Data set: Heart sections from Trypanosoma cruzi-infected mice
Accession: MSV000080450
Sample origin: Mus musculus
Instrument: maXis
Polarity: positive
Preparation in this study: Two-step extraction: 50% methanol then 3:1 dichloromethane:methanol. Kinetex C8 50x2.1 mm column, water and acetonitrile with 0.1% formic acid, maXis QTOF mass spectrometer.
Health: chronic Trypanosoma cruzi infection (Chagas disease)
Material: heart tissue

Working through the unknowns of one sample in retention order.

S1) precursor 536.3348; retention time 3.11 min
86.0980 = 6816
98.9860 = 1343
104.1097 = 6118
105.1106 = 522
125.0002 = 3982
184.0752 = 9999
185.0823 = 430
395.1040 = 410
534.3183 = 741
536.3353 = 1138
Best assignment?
Likely formula C26H50NO8P ([M+H]+, ion C26H51NO8P+). Class: Glycerophospholipids.
Peak formulas, by exact mass: 536.3353 = precursor; 185.0823 = C9H13O4+; 184.0752 = C5H15NO4P+; 125.0002 = C2H6O4P+; 104.1097 = C5H14NO+; 98.9860 = H4O4P+; 86.0980 = C5H12N+

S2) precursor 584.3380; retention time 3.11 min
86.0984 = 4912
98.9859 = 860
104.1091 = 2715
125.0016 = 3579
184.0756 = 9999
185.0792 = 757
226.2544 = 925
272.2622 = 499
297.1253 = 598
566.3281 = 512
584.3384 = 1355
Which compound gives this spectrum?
Tentatively the lipid LPC 22:6;O (C30H50NO8P, [M+H]+).
Peak formulas, by exact mass: 584.3384 = precursor; 566.3281 = C30H49NO7P+ (loss of H2O); 297.1253 = C15H22O4P+; 272.2622 = C16H34NO2+; 226.2544 = C15H32N+; 125.0016 = C2H6O4P+; 104.1091 = C5H14NO+; 98.9859 = H4O4P+; 86.0984 = C5H12N+

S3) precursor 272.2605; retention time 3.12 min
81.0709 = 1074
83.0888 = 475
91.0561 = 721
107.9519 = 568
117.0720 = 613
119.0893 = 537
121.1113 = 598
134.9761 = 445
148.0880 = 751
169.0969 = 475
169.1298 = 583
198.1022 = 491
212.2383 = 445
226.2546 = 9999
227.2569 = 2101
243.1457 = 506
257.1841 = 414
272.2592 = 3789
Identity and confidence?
Composition C16H34NO2+; not identified further. This scan alone may not settle the call.
Peak formulas, by exact mass: 272.2592 = precursor; 226.2546 = C15H32N+ (loss of CH2O2); 212.2383 = C14H30N+ (loss of C2H4O2); 91.0561 = C7H7+; 81.0709 = C6H9+

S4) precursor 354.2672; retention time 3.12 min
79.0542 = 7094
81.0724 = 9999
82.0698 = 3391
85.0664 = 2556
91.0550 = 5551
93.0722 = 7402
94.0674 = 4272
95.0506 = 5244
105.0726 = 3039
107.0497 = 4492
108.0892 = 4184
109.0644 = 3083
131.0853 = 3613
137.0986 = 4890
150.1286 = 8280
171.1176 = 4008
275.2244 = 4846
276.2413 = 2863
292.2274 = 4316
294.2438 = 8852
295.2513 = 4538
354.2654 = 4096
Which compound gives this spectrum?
Ion formula probably C20H36NO4+.
Peak formulas, by exact mass: 354.2654 = precursor; 294.2438 = C18H32NO2+ (loss of C2H4O2); 292.2274 = C18H30NO2+ (loss of C2H6O2); 275.2244 = C15H31O4+ (loss of C5H5N); 171.1176 = C13H15+; 150.1286 = C10H16N+; 137.0986 = C9H13O+; 131.0853 = C10H11+; 109.0644 = C7H9O+; 107.0497 = C7H7O+; 105.0726 = C8H9+; 95.0506 = C6H7O+; 94.0674 = C6H8N+; 93.0722 = C7H9+; 91.0550 = C7H7+; 85.0664 = C5H9O+; 81.0724 = C6H9+; 79.0542 = C6H7+

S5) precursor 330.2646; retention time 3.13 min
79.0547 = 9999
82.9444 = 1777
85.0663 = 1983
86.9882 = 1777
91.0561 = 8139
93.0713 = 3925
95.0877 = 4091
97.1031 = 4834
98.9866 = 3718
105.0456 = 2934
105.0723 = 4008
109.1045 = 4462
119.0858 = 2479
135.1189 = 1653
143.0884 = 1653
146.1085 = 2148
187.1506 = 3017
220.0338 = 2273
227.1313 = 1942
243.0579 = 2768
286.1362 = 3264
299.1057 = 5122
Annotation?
Ion formula probably C18H36NO4+.

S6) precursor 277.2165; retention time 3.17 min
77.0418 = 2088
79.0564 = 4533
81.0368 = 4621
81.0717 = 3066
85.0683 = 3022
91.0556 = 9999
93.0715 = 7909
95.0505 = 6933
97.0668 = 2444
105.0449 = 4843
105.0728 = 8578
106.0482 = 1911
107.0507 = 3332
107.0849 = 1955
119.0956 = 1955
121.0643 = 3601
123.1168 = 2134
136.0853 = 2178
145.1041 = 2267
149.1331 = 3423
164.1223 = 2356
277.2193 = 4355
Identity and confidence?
Ion formula probably C18H29O2+.
Peak formulas, by exact mass: 277.2193 = precursor; 149.1331 = C11H17+; 145.1041 = C11H13+; 123.1168 = C9H15+; 121.0643 = C8H9O+; 107.0849 = C8H11+; 107.0507 = C7H7O+; 105.0728 = C8H9+; 97.0668 = C6H9O+; 95.0505 = C6H7O+; 93.0715 = C7H9+; 91.0556 = C7H7+; 81.0717 = C6H9+; 79.0564 = C6H7+
Possible structures for C18H28O2 [M+H]+ (probability): 0.10 Bolandiol, CC12CCC3C4CCC(O)C=C4CCC3C1CCC2O; 0.07 19-Nor-5-androstenediol, CC12CCC3C4CCC(O)CC4=CCC3C1CCC2O; 0.83 something else

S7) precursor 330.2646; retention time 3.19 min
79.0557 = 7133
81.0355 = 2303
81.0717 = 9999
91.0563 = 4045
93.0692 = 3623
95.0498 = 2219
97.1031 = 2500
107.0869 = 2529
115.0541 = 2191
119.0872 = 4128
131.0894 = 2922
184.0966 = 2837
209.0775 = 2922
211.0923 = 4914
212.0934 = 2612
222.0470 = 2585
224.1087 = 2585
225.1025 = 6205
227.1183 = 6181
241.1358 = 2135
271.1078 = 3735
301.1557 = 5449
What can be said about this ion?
Ion formula probably C18H36NO4+. Some main peaks are unassigned, so the spectrum may be mixed.

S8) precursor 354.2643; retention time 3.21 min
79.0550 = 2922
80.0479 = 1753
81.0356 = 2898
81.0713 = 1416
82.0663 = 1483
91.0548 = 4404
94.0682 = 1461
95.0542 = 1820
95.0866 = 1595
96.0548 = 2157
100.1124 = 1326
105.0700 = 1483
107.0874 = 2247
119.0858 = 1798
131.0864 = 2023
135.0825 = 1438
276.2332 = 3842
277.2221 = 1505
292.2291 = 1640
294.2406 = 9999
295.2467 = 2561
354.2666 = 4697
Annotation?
Composition C20H36NO4+; not identified further.
Peak formulas, by exact mass: 354.2666 = precursor; 292.2291 = C18H30NO2+ (loss of C2H6O2); 277.2221 = C18H29O2+ (loss of C2H7NO2); 276.2332 = C18H30NO+ (loss of C2H6O3); 135.0825 = C9H11O+; 131.0864 = C10H11+; 119.0858 = C9H11+; 107.0874 = C8H11+; 105.0700 = C8H9+; 100.1124 = C6H14N+; 95.0866 = C7H11+; 91.0548 = C7H7+; 82.0663 = C5H8N+; 81.0713 = C6H9+; 81.0356 = C5H5O+; 79.0550 = C6H7+

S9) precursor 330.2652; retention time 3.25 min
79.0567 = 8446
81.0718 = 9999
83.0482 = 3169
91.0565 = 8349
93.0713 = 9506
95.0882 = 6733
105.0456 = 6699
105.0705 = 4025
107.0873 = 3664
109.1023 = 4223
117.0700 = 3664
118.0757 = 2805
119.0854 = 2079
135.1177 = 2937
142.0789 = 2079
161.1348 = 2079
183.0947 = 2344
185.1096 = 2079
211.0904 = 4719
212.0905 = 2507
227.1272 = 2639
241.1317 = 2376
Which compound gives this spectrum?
Composition C18H36NO4+; not identified further. This scan alone may not settle the call.
Peak formulas, by exact mass: 161.1348 = C12H17+; 135.1177 = C10H15+; 119.0854 = C9H11+; 117.0700 = C9H9+; 109.1023 = C8H13+; 107.0873 = C8H11+; 105.0705 = C8H9+; 95.0882 = C7H11+; 93.0713 = C7H9+; 91.0565 = C7H7+; 83.0482 = C5H7O+; 81.0718 = C6H9+; 79.0567 = C6H7+

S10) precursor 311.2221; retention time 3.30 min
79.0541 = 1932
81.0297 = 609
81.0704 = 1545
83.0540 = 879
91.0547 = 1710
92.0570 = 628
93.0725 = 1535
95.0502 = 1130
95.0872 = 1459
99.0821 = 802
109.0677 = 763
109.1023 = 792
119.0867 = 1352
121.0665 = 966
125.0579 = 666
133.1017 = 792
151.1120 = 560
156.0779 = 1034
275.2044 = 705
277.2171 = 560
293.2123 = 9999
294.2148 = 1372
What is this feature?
Composition C18H31O4+; not identified further. This scan alone may not settle the call.
Peak formulas, by exact mass: 293.2123 = C18H29O3+ (loss of H2O); 275.2044 = C18H27O2+ (loss of 2 H2O); 151.1120 = C10H15O+; 133.1017 = C10H13+; 121.0665 = C8H9O+; 119.0867 = C9H11+; 109.1023 = C8H13+; 109.0677 = C7H9O+; 99.0821 = C6H11O+; 95.0872 = C7H11+; 95.0502 = C6H7O+; 93.0725 = C7H9+; 91.0547 = C7H7+; 81.0704 = C6H9+; 79.0541 = C6H7+

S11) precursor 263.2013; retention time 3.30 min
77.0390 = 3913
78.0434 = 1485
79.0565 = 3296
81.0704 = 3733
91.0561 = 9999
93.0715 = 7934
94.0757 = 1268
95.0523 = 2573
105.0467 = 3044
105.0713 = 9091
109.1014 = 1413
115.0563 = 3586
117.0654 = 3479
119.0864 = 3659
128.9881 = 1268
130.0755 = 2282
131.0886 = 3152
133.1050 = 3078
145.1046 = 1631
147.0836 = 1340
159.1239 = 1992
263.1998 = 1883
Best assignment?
Ion formula probably C17H27O2+.
Peak formulas, by exact mass: 147.0836 = C10H11O+; 145.1046 = C11H13+; 131.0886 = C10H11+; 119.0864 = C9H11+; 115.0563 = C9H7+; 109.1014 = C8H13+; 105.0713 = C8H9+; 93.0715 = C7H9+; 91.0561 = C7H7+; 81.0704 = C6H9+; 79.0565 = C6H7+; 77.0390 = C6H5+

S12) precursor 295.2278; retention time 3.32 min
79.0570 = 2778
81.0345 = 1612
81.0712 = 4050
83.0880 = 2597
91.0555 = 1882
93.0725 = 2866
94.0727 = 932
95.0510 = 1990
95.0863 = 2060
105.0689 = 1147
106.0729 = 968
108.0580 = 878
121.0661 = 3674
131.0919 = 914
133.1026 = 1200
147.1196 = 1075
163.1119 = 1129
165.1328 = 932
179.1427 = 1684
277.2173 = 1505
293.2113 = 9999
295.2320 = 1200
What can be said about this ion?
Composition C18H31O3+; not identified further.
Peak formulas, by exact mass: 295.2320 = precursor; 277.2173 = C18H29O2+ (loss of H2O); 163.1119 = C11H15O+; 147.1196 = C11H15+; 133.1026 = C10H13+; 121.0661 = C8H9O+; 95.0863 = C7H11+; 95.0510 = C6H7O+; 93.0725 = C7H9+; 91.0555 = C7H7+; 83.0880 = C6H11+; 81.0712 = C6H9+; 81.0345 = C5H5O+

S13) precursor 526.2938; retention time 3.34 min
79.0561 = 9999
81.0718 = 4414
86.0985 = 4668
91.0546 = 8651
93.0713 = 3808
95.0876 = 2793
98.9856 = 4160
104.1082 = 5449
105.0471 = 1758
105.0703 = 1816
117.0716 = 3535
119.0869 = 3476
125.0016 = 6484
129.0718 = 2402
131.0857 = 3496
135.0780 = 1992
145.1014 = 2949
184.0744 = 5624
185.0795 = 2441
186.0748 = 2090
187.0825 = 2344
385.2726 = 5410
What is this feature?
Ion formula probably C27H45NO7P+.
Peak formulas, by exact mass: 184.0744 = C5H15NO4P+; 145.1014 = C11H13+; 131.0857 = C10H11+; 129.0718 = C10H9+; 125.0016 = C2H6O4P+; 119.0869 = C9H11+; 117.0716 = C9H9+; 105.0703 = C8H9+; 104.1082 = C5H14NO+; 98.9856 = H4O4P+; 95.0876 = C7H11+; 93.0713 = C7H9+; 91.0546 = C7H7+; 86.0985 = C5H12N+; 81.0718 = C6H9+; 79.0561 = C6H7+

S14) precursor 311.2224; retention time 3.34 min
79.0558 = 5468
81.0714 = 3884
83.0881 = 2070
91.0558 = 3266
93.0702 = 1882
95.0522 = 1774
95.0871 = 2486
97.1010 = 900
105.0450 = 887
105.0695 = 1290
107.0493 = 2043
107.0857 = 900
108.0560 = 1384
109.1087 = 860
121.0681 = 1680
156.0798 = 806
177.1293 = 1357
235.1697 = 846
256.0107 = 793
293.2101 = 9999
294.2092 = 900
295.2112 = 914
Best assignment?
Ion formula probably C18H31O4+.
Peak formulas, by exact mass: 235.1697 = C15H23O2+ (loss of C3H8O2); 177.1293 = C12H17O+; 107.0857 = C8H11+; 107.0493 = C7H7O+; 105.0695 = C8H9+; 97.1010 = C7H13+; 95.0871 = C7H11+; 93.0702 = C7H9+; 91.0558 = C7H7+; 83.0881 = C6H11+; 81.0714 = C6H9+; 79.0558 = C6H7+

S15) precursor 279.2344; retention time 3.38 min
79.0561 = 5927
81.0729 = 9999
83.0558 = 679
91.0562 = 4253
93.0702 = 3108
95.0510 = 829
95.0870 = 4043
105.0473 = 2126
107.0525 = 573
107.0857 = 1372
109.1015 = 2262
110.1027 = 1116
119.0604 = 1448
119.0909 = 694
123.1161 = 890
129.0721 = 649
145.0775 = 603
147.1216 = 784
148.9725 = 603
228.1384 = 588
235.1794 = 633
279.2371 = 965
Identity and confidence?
Composition C18H31O2+; not identified further. This scan alone may not settle the call.
Peak formulas, by exact mass: 279.2371 = precursor; 129.0721 = C10H9+; 109.1015 = C8H13+; 107.0857 = C8H11+; 95.0870 = C7H11+; 95.0510 = C6H7O+; 93.0702 = C7H9+; 91.0562 = C7H7+; 79.0561 = C6H7+

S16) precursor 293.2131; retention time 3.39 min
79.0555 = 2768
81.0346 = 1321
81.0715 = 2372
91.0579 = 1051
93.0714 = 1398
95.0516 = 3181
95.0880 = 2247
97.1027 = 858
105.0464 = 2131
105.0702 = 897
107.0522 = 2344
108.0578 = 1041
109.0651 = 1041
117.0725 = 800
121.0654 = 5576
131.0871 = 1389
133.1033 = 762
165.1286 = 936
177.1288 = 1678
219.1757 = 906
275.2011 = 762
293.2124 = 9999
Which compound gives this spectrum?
Composition C18H29O3+; not identified further. This scan alone may not settle the call.
Peak formulas, by exact mass: 293.2124 = precursor; 275.2011 = C18H27O2+ (loss of H2O); 219.1757 = C15H23O+ (loss of C3H6O2); 177.1288 = C12H17O+; 165.1286 = C11H17O+; 133.1033 = C10H13+; 131.0871 = C10H11+; 121.0654 = C8H9O+; 117.0725 = C9H9+; 109.0651 = C7H9O+; 107.0522 = C7H7O+; 105.0702 = C8H9+; 97.1027 = C7H13+; 95.0880 = C7H11+; 95.0516 = C6H7O+; 93.0714 = C7H9+; 81.0715 = C6H9+; 81.0346 = C5H5O+; 79.0555 = C6H7+

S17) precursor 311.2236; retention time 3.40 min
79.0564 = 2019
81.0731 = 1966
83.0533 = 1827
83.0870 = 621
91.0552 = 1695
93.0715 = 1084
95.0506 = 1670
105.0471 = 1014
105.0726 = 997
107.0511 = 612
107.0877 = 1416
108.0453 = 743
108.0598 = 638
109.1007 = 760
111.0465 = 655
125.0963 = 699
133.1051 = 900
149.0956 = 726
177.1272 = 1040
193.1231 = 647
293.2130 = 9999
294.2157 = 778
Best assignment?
Likely formula C18H30O4 ([M+H]+, ion C18H31O4+).
Peak formulas, by exact mass: 293.2130 = C18H29O3+ (loss of H2O); 193.1231 = C12H17O2+; 125.0963 = C8H13O+; 111.0465 = C6H7O2+; 109.1007 = C8H13+; 107.0877 = C8H11+; 107.0511 = C7H7O+; 105.0726 = C8H9+; 95.0506 = C6H7O+; 93.0715 = C7H9+; 91.0552 = C7H7+; 83.0870 = C6H11+; 79.0564 = C6H7+

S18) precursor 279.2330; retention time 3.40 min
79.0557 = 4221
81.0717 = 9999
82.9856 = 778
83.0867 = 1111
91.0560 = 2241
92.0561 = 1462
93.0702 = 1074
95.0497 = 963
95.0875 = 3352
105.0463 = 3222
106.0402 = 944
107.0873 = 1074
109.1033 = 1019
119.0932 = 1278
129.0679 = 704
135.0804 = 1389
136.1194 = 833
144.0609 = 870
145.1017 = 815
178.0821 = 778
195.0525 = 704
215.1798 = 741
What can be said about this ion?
Composition C18H31O2+; not identified further.
Peak formulas, by exact mass: 215.1798 = C16H23+ (loss of C2H8O2); 145.1017 = C11H13+; 135.0804 = C9H11O+; 109.1033 = C8H13+; 107.0873 = C8H11+; 95.0875 = C7H11+; 95.0497 = C6H7O+; 93.0702 = C7H9+; 91.0560 = C7H7+; 83.0867 = C6H11+; 81.0717 = C6H9+; 79.0557 = C6H7+

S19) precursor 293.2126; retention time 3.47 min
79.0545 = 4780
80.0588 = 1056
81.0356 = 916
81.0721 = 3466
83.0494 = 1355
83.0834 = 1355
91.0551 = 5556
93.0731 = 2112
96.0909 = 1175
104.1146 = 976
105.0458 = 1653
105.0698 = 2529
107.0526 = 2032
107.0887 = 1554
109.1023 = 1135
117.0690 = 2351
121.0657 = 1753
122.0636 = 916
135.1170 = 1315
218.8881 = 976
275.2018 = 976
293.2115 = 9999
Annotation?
Composition C18H29O3+; not identified further.

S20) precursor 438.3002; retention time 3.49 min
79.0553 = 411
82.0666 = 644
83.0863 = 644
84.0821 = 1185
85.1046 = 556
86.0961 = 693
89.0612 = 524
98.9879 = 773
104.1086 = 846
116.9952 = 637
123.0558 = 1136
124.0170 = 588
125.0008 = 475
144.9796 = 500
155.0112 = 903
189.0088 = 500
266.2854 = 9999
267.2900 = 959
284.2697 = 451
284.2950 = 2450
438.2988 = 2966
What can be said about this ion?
Likely formula C21H44NO6P ([M+H]+, ion C21H45NO6P+).
Peak formulas, by exact mass: 438.2988 = precursor; 284.2950 = C18H38NO+; 266.2854 = C18H36N+; 155.0112 = C3H8O5P+; 125.0008 = C2H6O4P+; 124.0170 = C2H7NO3P+; 104.1086 = C5H14NO+; 86.0961 = C5H12N+; 84.0821 = C5H10N+; 83.0863 = C6H11+; 82.0666 = C5H8N+; 79.0553 = C6H7+

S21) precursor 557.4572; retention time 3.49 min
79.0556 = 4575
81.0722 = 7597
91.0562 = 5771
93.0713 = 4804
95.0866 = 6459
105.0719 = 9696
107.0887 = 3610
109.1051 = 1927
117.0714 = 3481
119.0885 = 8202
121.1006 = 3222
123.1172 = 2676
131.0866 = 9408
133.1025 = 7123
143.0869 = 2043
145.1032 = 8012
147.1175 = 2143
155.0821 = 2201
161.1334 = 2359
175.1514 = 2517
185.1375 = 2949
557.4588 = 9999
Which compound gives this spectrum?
Ion formula probably C36H61O4+.
Peak formulas, by exact mass: 557.4588 = precursor; 175.1514 = C13H19+; 161.1334 = C12H17+; 147.1175 = C11H15+; 145.1032 = C11H13+; 143.0869 = C11H11+; 133.1025 = C10H13+; 131.0866 = C10H11+; 123.1172 = C9H15+; 119.0885 = C9H11+; 117.0714 = C9H9+; 105.0719 = C8H9+; 95.0866 = C7H11+; 93.0713 = C7H9+; 91.0562 = C7H7+; 81.0722 = C6H9+; 79.0556 = C6H7+

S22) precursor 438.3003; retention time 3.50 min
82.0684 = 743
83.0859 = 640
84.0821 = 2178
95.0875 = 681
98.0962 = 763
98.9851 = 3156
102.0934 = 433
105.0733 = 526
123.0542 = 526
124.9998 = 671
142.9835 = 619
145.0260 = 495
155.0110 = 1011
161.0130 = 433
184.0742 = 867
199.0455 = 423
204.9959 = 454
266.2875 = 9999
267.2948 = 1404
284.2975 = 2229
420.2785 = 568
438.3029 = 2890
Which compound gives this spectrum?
Likely the lipid LPE O-16:1 (C21H44NO6P, [M+H]+).
Peak formulas, by exact mass: 438.3029 = precursor; 284.2975 = C18H38NO+; 266.2875 = C18H36N+; 184.0742 = C5H15NO4P+; 155.0110 = C3H8O5P+; 145.0260 = C2H10O5P+; 124.9998 = C2H6O4P+; 102.0934 = C5H12NO+; 98.9851 = H4O4P+; 98.0962 = C6H12N+; 95.0875 = C7H11+; 84.0821 = C5H10N+; 83.0859 = C6H11+
